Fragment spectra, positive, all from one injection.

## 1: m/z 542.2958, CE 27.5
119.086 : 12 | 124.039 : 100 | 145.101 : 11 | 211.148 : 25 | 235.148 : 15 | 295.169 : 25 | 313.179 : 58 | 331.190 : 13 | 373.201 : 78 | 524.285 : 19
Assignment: Ion formula probably C27H44NO10+. Confidence 0.60.
Peak formulas, by exact mass: 119.086: C9H11+; 145.101: C11H13+; 211.148: C16H19+; 235.148: C18H19+; 295.169: C20H23O2+; 524.285: C27H42NO9+ (H2O lost)

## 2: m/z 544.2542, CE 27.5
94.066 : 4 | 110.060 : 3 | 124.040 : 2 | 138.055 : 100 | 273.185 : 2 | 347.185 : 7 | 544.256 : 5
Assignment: Ion formula probably C29H38NO9+. Confidence 0.80.
Peak formulas, by exact mass: 138.055: C7H8NO2+; 347.185: C20H27O5+; 544.256: C29H38NO9+ (precursor)
Ranked candidates for C29H37NO9 [M+H]+: 0.06 CC(=O)OC1C(O)C2(C)OC3(COC(=O)C3O)CC(OC(=O)c3ccc(C)nc3)C2(C)C2CCC=C(C)C12C (in silico); 0.06 CC(=O)OC(CC1=C(O)C(=O)OC1)C1(C)C2CCC=C(C)C2(C)C(OC(=O)c2ccc(C)nc2)C(O)C1(C)O (in silico); 0.88 not listed

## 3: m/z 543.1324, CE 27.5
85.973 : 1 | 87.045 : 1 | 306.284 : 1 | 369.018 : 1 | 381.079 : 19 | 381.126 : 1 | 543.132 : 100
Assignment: Ion formula probably C21H28NaO15+. Confidence 0.82.
Peak formulas, by exact mass: 87.045: C4H7O2+; 381.079: C15H18NaO10+; 543.132: C21H28NaO15+ (precursor)

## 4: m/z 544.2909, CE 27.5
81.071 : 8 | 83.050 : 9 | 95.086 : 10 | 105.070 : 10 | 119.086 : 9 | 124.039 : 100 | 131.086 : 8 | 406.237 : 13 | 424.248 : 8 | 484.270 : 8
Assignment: Ion formula probably C30H42NO8+. Confidence 0.84.
Peak formulas, by exact mass: 81.071: C6H9+; 83.050: C5H7O+; 95.086: C7H11+; 105.070: C8H9+; 119.086: C9H11+; 124.039: C6H6NO2+; 131.086: C10H11+; 406.237: C26H32NO3+; 424.248: C26H34NO4+; 484.270: C28H38NO6+ (C2H4O2 lost)
Ranked candidates: 0.18 Surenin, CC(=O)OC1C2C(C)(C)OC(=O)C=CC2(C)C2CCC3(C)C(c4ccoc4)CC4OC43C2(C)C1OC(C)=O as [M+NH4]+; 0.18 Scutebarbatine J(rel), CCOC1CC2CC(C3(C)C(C)CC(OC(=O)c4cccnc4)C4(COC(C)=O)C3CCCC43CO3)OC2O1 as [M+H]+; 0.06 CCCCC(=O)OC1C=CC(C)=CC(NC(=O)C(C)=O)C2(C)C(=O)OC(CC(O)C=CC(C)=CC1)C(C)C2=O as [M+H]+; 0.58 not listed

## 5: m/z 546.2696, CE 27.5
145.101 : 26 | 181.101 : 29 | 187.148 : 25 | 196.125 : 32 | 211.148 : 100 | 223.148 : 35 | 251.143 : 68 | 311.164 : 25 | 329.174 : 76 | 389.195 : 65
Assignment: C29H40NO9+; most likely C29H36O9 as [M+NH4]+. No structure assigned. Confidence 0.88.
Peak formulas, by exact mass: 145.101: C11H13+; 181.101: C14H13+; 187.148: C14H19+; 196.125: C15H16+•; 211.148: C16H19+; 223.148: C17H19+; 251.143: C18H19O+; 311.164: C20H23O3+; 329.174: C20H25O4+; 389.195: C22H29O6+

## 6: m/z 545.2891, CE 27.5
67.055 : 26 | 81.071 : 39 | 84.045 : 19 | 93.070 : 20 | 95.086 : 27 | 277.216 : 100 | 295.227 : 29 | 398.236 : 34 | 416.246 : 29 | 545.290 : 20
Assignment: Precursor loses C5H7NO3 to 416.246. By mass alone: 95.086 C7H11+, 93.070 C7H9+, 84.045 C4H6NO+, 81.071 C6H9+. Often a marker: 84.045 (glutamate or glutamine fragment); isomers are possible. Candidate ion formulas, none certain: C26H45N2O8S+, score 0.23. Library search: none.

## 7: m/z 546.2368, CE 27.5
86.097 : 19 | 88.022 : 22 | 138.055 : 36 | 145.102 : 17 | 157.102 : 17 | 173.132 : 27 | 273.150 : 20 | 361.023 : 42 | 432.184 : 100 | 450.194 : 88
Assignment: By mass alone: 173.132 C13H17+, 157.102 C12H13+, 145.102 C11H13+, 138.055 C7H8NO2+, 86.097 C5H12N+. Often a marker: 86.097 (leucine or isoleucine immonium); isomers are possible. Candidate ion formulas, none certain: C25H40NO10S+, score 0.43. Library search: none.

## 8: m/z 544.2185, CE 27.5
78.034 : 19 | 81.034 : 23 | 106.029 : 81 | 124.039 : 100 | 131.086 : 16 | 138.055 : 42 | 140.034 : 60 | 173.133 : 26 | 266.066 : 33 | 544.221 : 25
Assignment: Ion formula probably C28H34NO10+. Confidence 0.79.
Peak formulas, by exact mass: 78.034: C5H4N+; 81.034: C5H5O+; 106.029: C6H4NO+; 124.039: C6H6NO2+; 131.086: C10H11+; 138.055: C7H8NO2+; 140.034: C6H6NO3+; 173.133: C13H17+; 266.066: C12H12NO6+; 544.221: C28H34NO10+ (precursor)

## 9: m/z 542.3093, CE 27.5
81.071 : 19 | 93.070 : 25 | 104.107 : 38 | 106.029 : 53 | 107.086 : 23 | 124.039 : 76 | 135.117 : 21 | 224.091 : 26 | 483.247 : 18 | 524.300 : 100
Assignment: Precursor loses H2O to 524.300. Candidate ion formulas, none certain: C29H45NNaO7+, score 0.79; C26H49KNO8+, score 0.08. The first would be C29H45NO7 as [M+Na]+. Under C29H45NNaO7+: fragments: 524.300 C29H43NNaO6+, 224.091 C11H14NO4+, 135.117 C10H15+, 124.039 C6H6NO2+, 107.086 C8H11+, 106.029 C6H4NO+, 104.107 C5H14NO+, 93.070 C7H9+, 81.071 C6H9+. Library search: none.

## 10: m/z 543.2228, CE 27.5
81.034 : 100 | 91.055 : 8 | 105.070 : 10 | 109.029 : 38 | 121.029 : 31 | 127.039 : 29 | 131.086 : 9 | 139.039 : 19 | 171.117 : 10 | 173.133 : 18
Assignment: Ion formula probably C29H35O10+. Confidence 0.87.
Peak formulas, by exact mass: 81.034: C5H5O+; 91.055: C7H7+; 105.070: C8H9+; 109.029: C6H5O2+; 121.029: C7H5O2+; 127.039: C6H7O3+; 131.086: C10H11+; 139.039: C7H7O3+; 171.117: C13H15+; 173.133: C13H17+

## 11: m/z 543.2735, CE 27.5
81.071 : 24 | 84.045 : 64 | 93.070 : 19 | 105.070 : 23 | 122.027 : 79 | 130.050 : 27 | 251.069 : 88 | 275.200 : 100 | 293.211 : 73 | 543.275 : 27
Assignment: Candidate ion formulas, none certain: C26H43N2O8S+, score 0.59. Under C26H43N2O8S+: assigned ions: 293.211 C18H29O3+, 275.200 C18H27O2+, 251.069 C8H15N2O5S+, 130.050 C5H8NO3+, 122.027 C3H8NO2S+, 105.070 C8H9+, 93.070 C7H9+, 84.045 C4H6NO+, 81.071 C6H9+. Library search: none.

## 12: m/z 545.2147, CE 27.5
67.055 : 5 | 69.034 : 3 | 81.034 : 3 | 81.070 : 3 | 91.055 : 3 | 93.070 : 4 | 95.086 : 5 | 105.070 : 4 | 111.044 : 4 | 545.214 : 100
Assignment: By mass alone: 111.044 C6H7O2+, 105.070 C8H9+, 95.086 C7H11+, 93.070 C7H9+, 91.055 C7H7+, 81.070 C6H9+. Often a marker: 91.055 (benzyl or tropylium); isomers are possible. No formula scored well. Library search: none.

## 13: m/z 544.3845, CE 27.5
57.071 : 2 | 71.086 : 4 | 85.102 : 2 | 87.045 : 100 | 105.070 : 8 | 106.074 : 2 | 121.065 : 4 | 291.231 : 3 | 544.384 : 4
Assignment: Tentatively CCCCCCCCCc1ccc(OCCOCCOCCOCCOCCOCCOC(C)=O)cc1 (C29H50O8, [M+NH4]+). Confidence 0.67.
Peak formulas, by exact mass: 71.086: C5H11+; 87.045: C4H7O2+; 105.070: C8H9+; 544.384: C29H54NO8+ (precursor)
Ranked candidates for C29H50O8 [M+NH4]+: 0.67 CCCCCCCCCc1ccc(OCCOCCOCCOCCOCCOCCOC(C)=O)cc1; 0.03 CCCCCCCCCc1ccc(OCCOCCOCCOCCOCCOCCOCC=O)cc1; 0.30 not listed

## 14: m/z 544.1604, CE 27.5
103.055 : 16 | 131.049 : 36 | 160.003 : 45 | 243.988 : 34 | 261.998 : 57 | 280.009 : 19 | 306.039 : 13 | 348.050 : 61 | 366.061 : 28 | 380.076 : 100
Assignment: Candidate ion formulas, none certain: C30H26NO9+, score 0.76. Under C30H26NO9+: peaks explained: 380.076 C20H14NO7+, 366.061 C19H12NO7+, 348.050 C19H10NO6+, 280.009 C11H6NO8+, 131.049 C9H7O+, 103.055 C8H7+. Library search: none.

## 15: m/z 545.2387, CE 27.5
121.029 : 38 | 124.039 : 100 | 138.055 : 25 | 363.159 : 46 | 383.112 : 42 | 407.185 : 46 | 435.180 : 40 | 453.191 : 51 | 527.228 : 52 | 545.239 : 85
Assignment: Ion formula probably C29H37O10+. Confidence 0.79.
Peak formulas, by exact mass: 121.029: C7H5O2+; 363.159: C23H23O4+; 383.112: C21H19O7+; 407.185: C25H27O5+; 435.180: C26H27O6+; 453.191: C26H29O7+ (C3H8O3 lost); 527.228: C29H35O9+ (H2O lost); 545.239: C29H37O10+ (precursor)

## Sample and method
Study organism: Scutellaria barbata
Mass spectrometer: Q Exactive
Study: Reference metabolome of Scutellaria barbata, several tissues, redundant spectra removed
